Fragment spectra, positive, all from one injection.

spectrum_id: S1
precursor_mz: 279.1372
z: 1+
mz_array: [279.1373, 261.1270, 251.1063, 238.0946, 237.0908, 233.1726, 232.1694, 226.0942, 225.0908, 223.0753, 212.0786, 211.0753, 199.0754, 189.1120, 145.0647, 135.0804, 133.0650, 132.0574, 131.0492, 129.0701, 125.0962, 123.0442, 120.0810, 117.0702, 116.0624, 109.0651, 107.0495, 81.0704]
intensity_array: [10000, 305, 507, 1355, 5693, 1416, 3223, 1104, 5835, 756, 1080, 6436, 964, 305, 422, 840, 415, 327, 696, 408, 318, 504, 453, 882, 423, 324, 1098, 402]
label: ["precursor", "C19H17O+ (loss of H2O)", "C17H15O2+ (loss of C2H4)", null, "C16H13O2+ (loss of C3H6)", null, null, null, "C15H13O2+ (loss of C4H6)", "C15H11O2+ (loss of C4H8)", null, "C14H11O2+ (loss of C5H8)", "C13H11O2+ (loss of C6H8)", null, "C10H9O+", "C9H11O+", "C9H9O+", null, "C9H7O+", "C10H9+", null, "C7H7O2+", null, "C9H9+", null, "C7H9O+", "C7H7O+", "C6H9+"]
Call: [M+H]+ of C19H18O2; a weak lead is Oc1ccc2cc1Oc1ccc(cc1)CCC=CC=CC2 or something close to it. Retention 3.1 min.
Structure candidates for C19H18O2 [M+H]+, most likely first: Oc1ccc2cc1Oc1ccc(cc1)CCC=CC=CC2 (0.41); Oc1ccc2cc1-c1cc(ccc1O)CCC=CC=CC2 (0.03); other (0.56)

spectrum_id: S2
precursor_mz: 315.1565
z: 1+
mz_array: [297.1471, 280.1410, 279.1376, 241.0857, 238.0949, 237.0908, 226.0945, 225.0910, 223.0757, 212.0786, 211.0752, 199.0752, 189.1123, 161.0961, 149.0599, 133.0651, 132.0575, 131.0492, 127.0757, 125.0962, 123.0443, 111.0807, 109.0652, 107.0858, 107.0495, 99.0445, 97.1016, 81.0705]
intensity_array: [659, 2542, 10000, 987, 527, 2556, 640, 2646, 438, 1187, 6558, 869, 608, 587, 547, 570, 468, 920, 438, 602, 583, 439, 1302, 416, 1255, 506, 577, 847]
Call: The ion is C17H24NaO4+. Another ion of the same compound would help confirm this. Retention 3.1 min.

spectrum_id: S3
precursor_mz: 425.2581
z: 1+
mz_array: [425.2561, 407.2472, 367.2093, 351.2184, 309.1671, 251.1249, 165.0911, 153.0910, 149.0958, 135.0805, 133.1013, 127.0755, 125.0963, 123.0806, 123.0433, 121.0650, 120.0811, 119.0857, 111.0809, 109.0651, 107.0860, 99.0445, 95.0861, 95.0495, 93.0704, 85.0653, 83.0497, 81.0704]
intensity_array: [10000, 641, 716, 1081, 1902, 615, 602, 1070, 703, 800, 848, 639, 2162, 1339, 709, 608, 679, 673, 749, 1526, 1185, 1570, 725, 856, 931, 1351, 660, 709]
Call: Mass differences fit H2O to 407.2472. Small ions: 135.0805 C9H11O+, 133.1013 C10H13+, 127.0755 C7H11O2+, 123.0806 C8H11O+, 121.0650 C8H9O+, 120.0811 C8H10N+, 119.0857 C9H11+, 111.0809 C7H11O+, 109.0651 C7H9O+, 107.0860 C8H11+, 99.0445 C5H7O2+, 95.0861 C7H11+, 95.0495 C6H7O+, 93.0704 C7H9+, 85.0653 C5H9O+, 83.0497 C5H7O+, 81.0704 C6H9+. Possible markers: 120.0811 (phenylalanine immonium). Formula candidates: C21H37N4O3S+ (84% of fragment height). Retention 3.1 min.

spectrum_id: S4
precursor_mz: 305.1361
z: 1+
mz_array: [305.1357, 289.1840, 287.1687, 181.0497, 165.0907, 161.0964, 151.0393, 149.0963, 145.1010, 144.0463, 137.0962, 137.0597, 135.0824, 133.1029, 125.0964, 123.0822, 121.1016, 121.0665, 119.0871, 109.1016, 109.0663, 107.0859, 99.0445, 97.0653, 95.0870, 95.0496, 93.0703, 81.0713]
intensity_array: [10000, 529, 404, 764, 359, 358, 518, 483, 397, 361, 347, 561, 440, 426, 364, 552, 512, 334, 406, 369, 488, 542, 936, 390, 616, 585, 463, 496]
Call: The ion is C15H22NaO5+. A better scan would help confirm this. Retention 3.1 min.

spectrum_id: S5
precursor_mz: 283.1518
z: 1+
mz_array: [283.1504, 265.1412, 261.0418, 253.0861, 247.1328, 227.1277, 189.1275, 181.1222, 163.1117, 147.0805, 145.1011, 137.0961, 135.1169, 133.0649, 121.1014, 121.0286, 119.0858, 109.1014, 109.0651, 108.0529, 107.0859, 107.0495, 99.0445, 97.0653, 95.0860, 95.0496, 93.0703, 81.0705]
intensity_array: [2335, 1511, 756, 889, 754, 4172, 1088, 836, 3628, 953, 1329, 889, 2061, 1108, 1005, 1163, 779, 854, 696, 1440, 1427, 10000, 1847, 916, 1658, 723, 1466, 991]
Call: Mass differences fit H2O to 265.1412. Small ions: 145.1011 C11H13+, 121.1014 C9H13+, 119.0858 C9H11+, 109.1014 C8H13+, 107.0859 C8H11+, 99.0445 C5H7O2+, 97.0653 C6H9O+, 95.0860 C7H11+, 93.0703 C7H9+, 81.0705 C6H9+. Formula candidates: C13H24NaO5+ (92% of fragment height). Retention 3.2 min.

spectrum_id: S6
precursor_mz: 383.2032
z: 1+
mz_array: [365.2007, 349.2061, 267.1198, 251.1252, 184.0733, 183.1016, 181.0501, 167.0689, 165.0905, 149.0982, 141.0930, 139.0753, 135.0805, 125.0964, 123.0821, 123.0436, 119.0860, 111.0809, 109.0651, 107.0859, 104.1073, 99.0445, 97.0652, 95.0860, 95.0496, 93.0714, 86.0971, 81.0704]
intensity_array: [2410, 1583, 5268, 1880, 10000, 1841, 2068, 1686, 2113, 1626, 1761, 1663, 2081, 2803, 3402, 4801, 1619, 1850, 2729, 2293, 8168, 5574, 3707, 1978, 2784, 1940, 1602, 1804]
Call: Small ions: 135.0805 C9H11O+, 119.0860 C9H11+, 111.0809 C7H11O+, 109.0651 C7H9O+, 107.0859 C8H11+, 104.1073 C5H14NO+, 99.0445 C5H7O2+, 97.0652 C6H9O+, 95.0860 C7H11+, 95.0496 C6H7O+, 86.0971 C5H12N+, 81.0704 C6H9+. Possible markers: 104.1073 (choline). Retention 3.2 min.

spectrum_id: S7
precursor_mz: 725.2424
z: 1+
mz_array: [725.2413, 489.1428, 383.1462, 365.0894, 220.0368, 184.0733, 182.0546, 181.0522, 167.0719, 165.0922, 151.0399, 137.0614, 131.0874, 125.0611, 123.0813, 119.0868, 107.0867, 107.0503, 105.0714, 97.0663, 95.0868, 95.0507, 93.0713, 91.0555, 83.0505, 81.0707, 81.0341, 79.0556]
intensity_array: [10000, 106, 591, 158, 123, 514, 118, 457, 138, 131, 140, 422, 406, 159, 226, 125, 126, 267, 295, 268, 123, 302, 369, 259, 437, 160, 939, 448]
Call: Small ions: 81.0341 C5H5O+. Retention 3.2 min.

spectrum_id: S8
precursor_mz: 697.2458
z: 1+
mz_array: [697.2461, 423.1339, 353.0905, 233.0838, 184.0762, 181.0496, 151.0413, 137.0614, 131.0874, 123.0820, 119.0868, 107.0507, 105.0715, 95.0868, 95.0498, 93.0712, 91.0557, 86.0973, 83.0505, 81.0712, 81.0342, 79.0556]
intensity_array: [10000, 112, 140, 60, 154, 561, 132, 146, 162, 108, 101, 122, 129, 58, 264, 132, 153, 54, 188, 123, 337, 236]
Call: The ion is C34H42NaO14+. Another ion of the same compound would help confirm this. Retention 3.2 min.

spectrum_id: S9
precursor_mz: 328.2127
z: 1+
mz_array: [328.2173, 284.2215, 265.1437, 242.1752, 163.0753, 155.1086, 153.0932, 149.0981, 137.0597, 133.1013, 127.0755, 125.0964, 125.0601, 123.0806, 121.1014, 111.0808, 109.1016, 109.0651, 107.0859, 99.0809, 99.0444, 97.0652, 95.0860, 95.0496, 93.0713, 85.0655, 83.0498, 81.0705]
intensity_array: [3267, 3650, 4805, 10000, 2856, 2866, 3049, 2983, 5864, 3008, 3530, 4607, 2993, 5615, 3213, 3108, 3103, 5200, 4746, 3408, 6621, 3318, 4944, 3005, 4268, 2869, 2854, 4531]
label: [null, "C16H30NO3+ (loss of CO2)", "C15H21O4+ (loss of C2H9NO)", "C13H24NO3+ (loss of C4H6O2)", "C10H11O2+", null, null, null, "C8H9O2+", "C10H13+", "C7H11O2+", null, "C7H9O2+", "C8H11O+", "C9H13+", "C7H11O+", "C8H13+", "C7H9O+", "C8H11+", "C6H11O+", "C5H7O2+", "C6H9O+", "C7H11+", "C6H7O+", null, "C5H9O+", "C5H7O+", "C6H9+"]
Call: Best ion formula, uncertain: C17H30NO5+. Another ion of the same compound would help confirm this. Retention 3.2 min.

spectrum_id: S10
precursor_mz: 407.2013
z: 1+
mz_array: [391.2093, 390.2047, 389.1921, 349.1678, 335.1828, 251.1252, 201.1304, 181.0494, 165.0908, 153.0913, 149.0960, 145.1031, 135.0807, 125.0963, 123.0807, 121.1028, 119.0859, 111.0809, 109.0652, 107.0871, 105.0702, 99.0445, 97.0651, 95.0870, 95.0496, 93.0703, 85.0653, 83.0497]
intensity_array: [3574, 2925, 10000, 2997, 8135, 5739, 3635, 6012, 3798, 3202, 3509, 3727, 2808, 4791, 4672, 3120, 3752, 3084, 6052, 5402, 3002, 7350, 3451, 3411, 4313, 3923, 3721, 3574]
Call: Mass differences fit H2O to 389.1921. Small ions: 149.0960 C10H13O+, 135.0807 C9H11O+, 123.0807 C8H11O+, 119.0859 C9H11+, 111.0809 C7H11O+, 109.0652 C7H9O+, 105.0702 C8H9+, 99.0445 C5H7O2+, 97.0651 C6H9O+, 95.0496 C6H7O+, 93.0703 C7H9+, 85.0653 C5H9O+, 83.0497 C5H7O+. Retention 3.2 min.

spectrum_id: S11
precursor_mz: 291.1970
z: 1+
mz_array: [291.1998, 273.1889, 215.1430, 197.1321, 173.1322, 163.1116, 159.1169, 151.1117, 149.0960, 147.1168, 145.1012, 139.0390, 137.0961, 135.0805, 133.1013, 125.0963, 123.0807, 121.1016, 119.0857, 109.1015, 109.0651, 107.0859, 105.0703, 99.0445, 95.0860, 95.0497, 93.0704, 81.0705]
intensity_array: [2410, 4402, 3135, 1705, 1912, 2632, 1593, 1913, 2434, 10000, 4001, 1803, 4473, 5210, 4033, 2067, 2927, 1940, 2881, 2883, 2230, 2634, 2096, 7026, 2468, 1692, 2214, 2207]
label: [null, null, "C15H19O+ (loss of C3H8O2)", "C15H17+ (loss of C3H10O3)", "C13H17+", "C11H15O+", "C12H15+", "C10H15O+", "C10H13O+", "C11H15+", "C11H13+", "C7H7O3+", "C9H13O+", "C9H11O+", "C10H13+", null, "C8H11O+", "C9H13+", "C9H11+", "C8H13+", "C7H9O+", "C8H11+", "C8H9+", "C5H7O2+", "C7H11+", "C6H7O+", "C7H9+", "C6H9+"]
Call: Likely formula C18H26O3 ([M+H]+, ion C18H27O3+). Retention 3.2 min.

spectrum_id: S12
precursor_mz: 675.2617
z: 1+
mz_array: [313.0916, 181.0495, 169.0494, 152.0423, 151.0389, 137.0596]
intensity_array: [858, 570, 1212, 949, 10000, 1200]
label: ["C14H17O8+", "C9H9O4+", "C8H9O4+", null, "C8H7O3+", "C8H9O2+"]
Call: [M+H]+ of C34H42O14; a weak lead is COc1cc(CC(CO)C(CO)Cc2ccc(OC3OC(COC(=O)c4ccc(O)c(OC)c4)C(O)C(O)C3O)c(OC)c2)ccc1O or something close to it. Class: Lignan glycosides. Retention 3.2 min.
Structure candidates for C34H42O14 [M+H]+, most likely first: COc1cc(CC(CO)C(CO)Cc2ccc(OC3OC(COC(=O)c4ccc(O)c(OC)c4)C(O)C(O)C3O)c(OC)c2)ccc1O (0.41); other (0.59)

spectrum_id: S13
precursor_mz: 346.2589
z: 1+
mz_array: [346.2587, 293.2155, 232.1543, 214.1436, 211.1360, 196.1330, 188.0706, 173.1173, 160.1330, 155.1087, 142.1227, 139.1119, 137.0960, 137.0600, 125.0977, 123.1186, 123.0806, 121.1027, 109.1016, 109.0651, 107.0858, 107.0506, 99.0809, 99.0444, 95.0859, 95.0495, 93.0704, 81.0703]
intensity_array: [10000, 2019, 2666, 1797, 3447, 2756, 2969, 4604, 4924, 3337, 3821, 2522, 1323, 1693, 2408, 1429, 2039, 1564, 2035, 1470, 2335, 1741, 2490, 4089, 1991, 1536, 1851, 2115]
label: ["precursor", null, "C11H22NO4+", "C11H20NO3+", null, null, null, "C9H17O3+", "C8H18NO2+", null, null, "C9H15O+", "C9H13O+", "C8H9O2+", null, null, "C8H11O+", null, "C8H13+", "C7H9O+", "C8H11+", null, "C6H11O+", "C5H7O2+", "C7H11+", "C6H7O+", "C7H9+", "C6H9+"]
Call: Best ion formula, uncertain: C18H36NO5+. A better scan would help confirm this. Retention 3.2 min.

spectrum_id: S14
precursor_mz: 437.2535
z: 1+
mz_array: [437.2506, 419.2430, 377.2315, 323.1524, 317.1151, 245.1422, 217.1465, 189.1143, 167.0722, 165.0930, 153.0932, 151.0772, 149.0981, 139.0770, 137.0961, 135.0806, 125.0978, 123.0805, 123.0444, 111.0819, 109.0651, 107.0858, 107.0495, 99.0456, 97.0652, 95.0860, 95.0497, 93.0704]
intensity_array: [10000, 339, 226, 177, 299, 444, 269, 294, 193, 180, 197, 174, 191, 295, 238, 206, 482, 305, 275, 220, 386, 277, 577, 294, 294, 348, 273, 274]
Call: Mass differences fit H2O to 419.2430, C2H4O2 to 377.2315. Small ions: 137.0961 C9H13O+, 135.0806 C9H11O+, 123.0805 C8H11O+, 123.0444 C7H7O2+, 109.0651 C7H9O+, 107.0858 C8H11+, 107.0495 C7H7O+, 97.0652 C6H9O+, 95.0860 C7H11+, 95.0497 C6H7O+, 93.0704 C7H9+. Retention 3.2 min.

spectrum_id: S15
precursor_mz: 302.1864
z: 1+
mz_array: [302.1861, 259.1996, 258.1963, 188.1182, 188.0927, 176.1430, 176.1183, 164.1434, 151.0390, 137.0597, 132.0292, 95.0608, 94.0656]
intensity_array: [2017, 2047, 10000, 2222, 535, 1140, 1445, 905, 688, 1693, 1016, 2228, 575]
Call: Mass differences fit CO2 to 258.1963. Formula candidates: C17H24N3O2+ (74% of fragment height). If right, neutral C17H23N3O2, [M+H]+. If C17H24N3O2+: fragments: 258.1963 C16H24N3+, 188.1182 C11H14N3+, 176.1430 C12H18N+, 176.1183 C10H14N3+, 164.1434 C11H18N+, 137.0597 C8H9O2+, 95.0608 C5H7N2+, 94.0656 C6H8N+. Retention 3.3 min.

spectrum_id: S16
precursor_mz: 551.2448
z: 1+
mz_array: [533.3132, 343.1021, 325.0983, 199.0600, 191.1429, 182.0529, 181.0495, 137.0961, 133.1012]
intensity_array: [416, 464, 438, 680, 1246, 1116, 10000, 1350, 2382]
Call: Small ions: 137.0961 C9H13O+, 133.1012 C10H13+. Retention 3.3 min.

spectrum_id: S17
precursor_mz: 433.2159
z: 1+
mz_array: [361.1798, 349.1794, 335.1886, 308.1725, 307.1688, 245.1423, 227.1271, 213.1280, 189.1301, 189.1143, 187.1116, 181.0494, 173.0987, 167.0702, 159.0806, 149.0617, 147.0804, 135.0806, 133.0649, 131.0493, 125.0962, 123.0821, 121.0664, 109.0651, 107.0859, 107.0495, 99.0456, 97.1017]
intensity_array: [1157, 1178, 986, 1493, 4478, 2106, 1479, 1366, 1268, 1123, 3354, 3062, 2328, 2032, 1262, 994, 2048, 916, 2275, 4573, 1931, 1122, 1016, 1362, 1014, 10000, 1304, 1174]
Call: Small ions: 135.0806 C9H11O+, 109.0651 C7H9O+, 107.0859 C8H11+, 107.0495 C7H7O+, 97.1017 C7H13+. Formula candidates: C23H33N2O4S+ (91% of fragment height). Retention 3.3 min.

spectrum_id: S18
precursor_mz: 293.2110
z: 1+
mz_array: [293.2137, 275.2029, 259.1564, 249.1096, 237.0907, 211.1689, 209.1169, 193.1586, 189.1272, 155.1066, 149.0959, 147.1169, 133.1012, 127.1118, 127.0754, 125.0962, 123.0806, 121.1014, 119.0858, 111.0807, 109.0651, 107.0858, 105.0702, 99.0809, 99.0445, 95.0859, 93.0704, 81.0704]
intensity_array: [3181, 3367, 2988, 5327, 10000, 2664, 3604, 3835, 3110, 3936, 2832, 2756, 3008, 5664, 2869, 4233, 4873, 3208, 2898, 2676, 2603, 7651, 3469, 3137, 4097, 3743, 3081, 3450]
label: ["precursor", null, null, null, null, "C13H23O2+ (loss of C5H6O)", "C12H17O3+ (loss of C6H12)", "C13H21O+", "C13H17O+", "C9H15O2+", "C10H13O+", "C11H15+", "C10H13+", "C8H15O+", "C7H11O2+", null, "C8H11O+", "C9H13+", "C9H11+", "C7H11O+", "C7H9O+", "C8H11+", "C8H9+", "C6H11O+", "C5H7O2+", "C7H11+", "C7H9+", "C6H9+"]
Call: The ion is C18H29O3+. Retention 3.3 min.

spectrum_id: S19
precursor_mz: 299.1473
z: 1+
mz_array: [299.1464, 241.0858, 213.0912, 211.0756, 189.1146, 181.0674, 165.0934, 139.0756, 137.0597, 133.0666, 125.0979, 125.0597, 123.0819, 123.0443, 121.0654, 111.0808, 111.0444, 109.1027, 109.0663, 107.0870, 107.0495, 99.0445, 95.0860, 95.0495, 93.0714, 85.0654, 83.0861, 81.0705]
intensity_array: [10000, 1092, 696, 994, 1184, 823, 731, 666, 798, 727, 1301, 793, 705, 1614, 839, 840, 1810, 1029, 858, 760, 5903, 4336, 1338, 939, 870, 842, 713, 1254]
label: ["precursor", null, null, null, null, null, null, "C8H11O2+", "C8H9O2+", null, null, "C7H9O2+", null, "C7H7O2+", "C8H9O+", "C7H11O+", "C6H7O2+", null, null, null, "C7H7O+", "C5H7O2+", "C7H11+", "C6H7O+", null, "C5H9O+", "C6H11+", "C6H9+"]
Call: Best ion formula, uncertain: C13H24NaO6+. Another ion of the same compound would help confirm this. Retention 3.3 min.

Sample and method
Listed for the study as a whole: Homo sapiens, environmental samples
Mass spectrometer: Orbitrap (Q-Exactive)
Study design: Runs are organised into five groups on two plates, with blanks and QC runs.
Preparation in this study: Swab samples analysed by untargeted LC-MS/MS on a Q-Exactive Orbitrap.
Material: swab
Repository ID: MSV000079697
